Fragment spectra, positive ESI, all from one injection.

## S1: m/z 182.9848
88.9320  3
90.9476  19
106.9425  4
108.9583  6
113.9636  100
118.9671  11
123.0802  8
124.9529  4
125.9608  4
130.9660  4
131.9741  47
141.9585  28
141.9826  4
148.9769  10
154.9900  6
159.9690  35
Reads as inorganic or metal-containing ion. Retention time: 436 s.

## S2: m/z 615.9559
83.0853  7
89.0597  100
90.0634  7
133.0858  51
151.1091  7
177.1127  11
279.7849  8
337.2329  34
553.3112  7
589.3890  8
Small ions: 133.0858 C6H13O3+, 89.0597 C4H9O2+, 83.0853 C6H11+. Possible markers: 133.0858 (polyethylene glycol unit), 89.0597 (polyethylene glycol unit). Retention time: 432 s.

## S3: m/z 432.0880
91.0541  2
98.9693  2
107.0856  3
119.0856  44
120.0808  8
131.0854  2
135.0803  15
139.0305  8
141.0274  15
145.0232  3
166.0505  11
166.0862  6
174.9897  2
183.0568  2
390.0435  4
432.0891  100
Small ions: 135.0803 C9H11O+, 120.0808 C8H10N+, 119.0856 C9H11+, 107.0856 C8H11+. Possible markers: 120.0808 (phenylalanine immonium). Retention time: 422 s.

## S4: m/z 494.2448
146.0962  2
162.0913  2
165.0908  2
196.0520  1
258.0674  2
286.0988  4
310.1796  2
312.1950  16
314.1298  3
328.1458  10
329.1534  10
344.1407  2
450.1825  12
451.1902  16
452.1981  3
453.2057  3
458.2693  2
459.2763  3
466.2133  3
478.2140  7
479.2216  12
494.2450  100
Formula candidates: C30H37ClNO3+ (score 0.10, explains 100%). Precursor loses C2H4 to 466.2133, HCl to 458.2693, C3H6 to 452.1981. Small ions: 146.0962 C10H12N+. Retention time: 431 s.

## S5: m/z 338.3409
81.0700  43 (C6H9+)
83.0856  63 (C6H11+)
85.1011  19 (C6H13+)
95.0854  43 (C7H11+)
97.0648  22 (C6H9O+)
97.1011  73 (C7H13+)
100.0755  23 (C5H10NO+)
107.0854  22 (C8H11+)
109.1012  29 (C8H13+)
111.0802  21 (C7H11O+)
111.1167  34 (C8H15+)
114.0913  27 (C6H12NO+)
121.1011  30 (C9H13+)
123.1167  16 (C9H15+)
125.0960  17 (C8H13O+)
128.1068  15 (C7H14NO+)
135.1165  37 (C10H15+)
149.1325  28 (C11H17+)
163.1476  17 (C12H19+)
303.3041  37 (C22H39+ loss of H2O + NH3)
321.3151  46 (C22H41O+ loss of NH3)
338.3412  100 (C22H44NO+ precursor)
Ion C22H44NO+, likely [M+H]+ of C22H43NO; structure open. Class: Fatty Acyls. Retention time: 438 s.

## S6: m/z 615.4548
80.0546  7
83.0855  4
85.1012  12 (C6H13+)
87.0441  13 (C4H7O2+)
89.0597  100
97.1011  5 (C7H13+)
102.0674  7
111.1167  3
117.0909  8 (C6H13O2+)
124.0807  5
131.0702  4
133.0858  54
155.0989  5
177.1121  21
199.1252  7
221.1382  8
337.2341  5 (C18H34NaO4+)
615.4598  31 (C36H64NaO6+ precursor)
Ion formula probably C36H64NaO6+. This scan alone may not settle the call. Retention time: 430 s.

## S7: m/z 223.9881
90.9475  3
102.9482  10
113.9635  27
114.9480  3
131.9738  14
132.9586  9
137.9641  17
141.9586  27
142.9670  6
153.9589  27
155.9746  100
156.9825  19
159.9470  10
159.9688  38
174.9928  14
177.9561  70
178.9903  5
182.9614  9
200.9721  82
Reads as inorganic or metal-containing ion. Retention time: 427 s.

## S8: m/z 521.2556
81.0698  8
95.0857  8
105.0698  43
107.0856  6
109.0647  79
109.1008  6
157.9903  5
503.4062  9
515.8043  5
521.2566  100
Formula candidates: C22H42NaO12+ (score 0.65, explains 77%); C28H41O7S+ (score 0.16, explains 77%). Top candidate: [M+Na]+ of C22H42O12. If C22H42NaO12+: assigned ions: 109.1008 C8H13+, 109.0647 C7H9O+, 107.0856 C8H11+, 105.0698 C8H9+, 95.0857 C7H11+, 81.0698 C6H9+. Retention time: 435 s.

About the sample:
Sample origin: Homo sapiens
Mass spectrometer: Q Exactive
Preparation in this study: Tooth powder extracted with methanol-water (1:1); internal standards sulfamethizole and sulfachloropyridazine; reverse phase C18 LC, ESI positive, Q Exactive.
Clinical group: no disease reported
Material: tooth powder
Method: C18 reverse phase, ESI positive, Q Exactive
Extract: methanol-water (1:1)
Title: phase2 1000 teeth
Repository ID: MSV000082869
